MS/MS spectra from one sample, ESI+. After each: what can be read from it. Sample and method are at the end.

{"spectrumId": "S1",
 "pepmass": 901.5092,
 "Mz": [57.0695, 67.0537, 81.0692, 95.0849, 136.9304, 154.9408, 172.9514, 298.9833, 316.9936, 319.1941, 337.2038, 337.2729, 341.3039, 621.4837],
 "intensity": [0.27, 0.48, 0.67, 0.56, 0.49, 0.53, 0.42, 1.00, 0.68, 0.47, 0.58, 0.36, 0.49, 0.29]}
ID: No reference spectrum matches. Formula: undetermined. Low-mass fragments fit 95.0849 C7H11+, 81.0692 C6H9+, 67.0537 C5H7+, 57.0695 C4H9+. Eluted at 17.5 min.

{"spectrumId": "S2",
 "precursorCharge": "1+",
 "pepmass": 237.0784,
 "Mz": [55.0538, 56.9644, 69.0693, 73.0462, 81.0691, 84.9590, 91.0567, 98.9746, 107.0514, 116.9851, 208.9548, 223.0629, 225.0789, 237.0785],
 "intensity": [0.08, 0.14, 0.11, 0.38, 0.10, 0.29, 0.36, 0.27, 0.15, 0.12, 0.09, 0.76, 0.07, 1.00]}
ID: Reads as siloxane background ion. Confidence 0.95. Eluted at 17.5 min.

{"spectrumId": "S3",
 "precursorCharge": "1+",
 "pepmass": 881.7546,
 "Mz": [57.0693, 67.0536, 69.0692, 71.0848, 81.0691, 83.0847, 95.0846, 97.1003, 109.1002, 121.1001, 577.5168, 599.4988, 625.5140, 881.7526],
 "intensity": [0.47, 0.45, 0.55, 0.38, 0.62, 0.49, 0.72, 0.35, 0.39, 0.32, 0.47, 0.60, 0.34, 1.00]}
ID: Likely formula C55H102O6 ([M+Na]+, ion C55H102NaO6+). Class: Glycerolipids. Confidence 0.95. Eluted at 17.5 min.
Annotated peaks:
- 57.0693 = C4H9+
- 67.0536 = C5H7+
- 69.0692 = C5H9+
- 71.0848 = C5H11+
- 81.0691 = C6H9+
- 83.0847 = C6H11+
- 95.0846 = C7H11+
- 97.1003 = C7H13+
- 109.1002 = C8H13+
- 121.1001 = C9H13+
- 577.5168 = C37H69O4+
- 625.5140 = C39H70NaO4+
- 881.7526 = C55H102NaO6+ precursor

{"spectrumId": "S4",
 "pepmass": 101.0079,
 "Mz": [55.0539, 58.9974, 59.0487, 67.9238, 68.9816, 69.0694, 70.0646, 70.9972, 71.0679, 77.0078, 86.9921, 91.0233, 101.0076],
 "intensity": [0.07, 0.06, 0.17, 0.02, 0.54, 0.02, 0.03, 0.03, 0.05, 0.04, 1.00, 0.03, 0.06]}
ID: Likely magnesium adduct ion: MgC2H5O3+. Confidence 0.97. Eluted at 17.5 min.

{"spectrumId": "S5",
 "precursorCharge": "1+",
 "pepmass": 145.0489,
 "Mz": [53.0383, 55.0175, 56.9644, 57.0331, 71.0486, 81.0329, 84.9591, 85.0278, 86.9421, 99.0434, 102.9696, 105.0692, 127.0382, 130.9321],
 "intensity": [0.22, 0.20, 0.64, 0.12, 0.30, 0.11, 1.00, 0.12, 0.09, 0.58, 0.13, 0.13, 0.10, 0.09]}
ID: The ion is C6H9O4+. Some main peaks are unassigned, so the spectrum may be mixed. Eluted at 17.5 min.

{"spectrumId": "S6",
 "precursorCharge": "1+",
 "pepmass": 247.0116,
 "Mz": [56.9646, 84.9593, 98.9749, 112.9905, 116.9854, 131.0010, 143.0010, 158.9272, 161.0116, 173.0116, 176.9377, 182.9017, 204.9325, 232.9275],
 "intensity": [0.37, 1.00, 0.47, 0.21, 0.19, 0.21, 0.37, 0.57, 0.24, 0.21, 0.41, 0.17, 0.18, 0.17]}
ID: Likely calcium adduct ion: CaC7H11O7+. Confidence 0.58. Eluted at 17.5 min.

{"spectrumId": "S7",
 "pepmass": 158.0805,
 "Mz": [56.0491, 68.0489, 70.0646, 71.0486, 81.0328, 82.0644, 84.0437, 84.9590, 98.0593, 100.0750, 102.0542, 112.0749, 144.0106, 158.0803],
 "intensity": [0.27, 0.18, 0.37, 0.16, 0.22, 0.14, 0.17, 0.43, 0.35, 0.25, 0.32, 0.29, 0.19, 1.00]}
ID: The ion is C7H12NO3+. Confidence 0.99. Eluted at 17.5 min.
Annotated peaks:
- 56.0491 = C3H6N+
- 68.0489 = C4H6N+
- 70.0646 = C4H8N+
- 71.0486 = C4H7O+
- 81.0328 = C5H5O+
- 82.0644 = C5H8N+
- 84.0437 = C4H6NO+
- 98.0593 = C5H8NO+
- 100.0750 = C5H10NO+
- 102.0542 = C4H8NO2+
- 112.0749 = C6H10NO+
- 158.0803 = C7H12NO3+ precursor

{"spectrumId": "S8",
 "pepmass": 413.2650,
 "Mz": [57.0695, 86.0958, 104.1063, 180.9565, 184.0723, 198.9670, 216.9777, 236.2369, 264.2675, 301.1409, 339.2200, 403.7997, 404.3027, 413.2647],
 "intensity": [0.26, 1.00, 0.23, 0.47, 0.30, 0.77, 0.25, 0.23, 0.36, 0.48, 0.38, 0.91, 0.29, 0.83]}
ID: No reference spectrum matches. Formula: undetermined. Low-mass fragments fit 104.1063 C5H14NO+, 86.0958 C5H12N+, 57.0695 C4H9+. Often a marker: 104.1063 (choline); isomers are possible. Eluted at 17.5 min.

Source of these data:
MS platform: Orbitrap Fusion Lumos
Run type: blank
Method: C18 HSS T3, positive mode
Data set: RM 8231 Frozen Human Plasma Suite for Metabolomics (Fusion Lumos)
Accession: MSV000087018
